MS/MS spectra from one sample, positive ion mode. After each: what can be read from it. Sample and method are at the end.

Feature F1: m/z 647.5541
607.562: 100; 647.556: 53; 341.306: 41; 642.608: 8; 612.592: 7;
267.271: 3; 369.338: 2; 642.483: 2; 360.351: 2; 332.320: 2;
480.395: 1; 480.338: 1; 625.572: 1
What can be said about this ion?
Tentative composition C39H76NaO5+. Retention time: 8.9 min.
Fragment ions: 341.306 = C21H41O3+; 647.556 = precursor

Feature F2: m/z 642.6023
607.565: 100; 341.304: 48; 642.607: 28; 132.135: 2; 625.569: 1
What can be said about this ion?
Tentative composition C39H80NO5+. Retention time: 8.9 min.
Fragment ions: 341.304 = C21H41O3+; 607.565 = C39H75O4+ (H2O + NH3 lost); 642.607 = precursor

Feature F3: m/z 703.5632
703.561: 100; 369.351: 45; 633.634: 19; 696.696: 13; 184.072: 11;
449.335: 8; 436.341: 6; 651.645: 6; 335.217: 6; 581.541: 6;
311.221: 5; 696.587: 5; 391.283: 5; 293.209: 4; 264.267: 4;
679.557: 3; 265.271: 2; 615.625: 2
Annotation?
Ion C45H76NaO4+, likely [M+Na]+ of C45H76O4; structure open. Another ion of the same compound would help confirm this. Retention time: 8.9 min.
Fragment ions: 184.072 = C9H12O4+•; 311.221 = C18H31O4+; 335.217 = C18H32NaO4+; 369.351 = C27H45+; 703.561 = precursor

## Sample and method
Organism: Homo sapiens
Run details: material: plasma
Study: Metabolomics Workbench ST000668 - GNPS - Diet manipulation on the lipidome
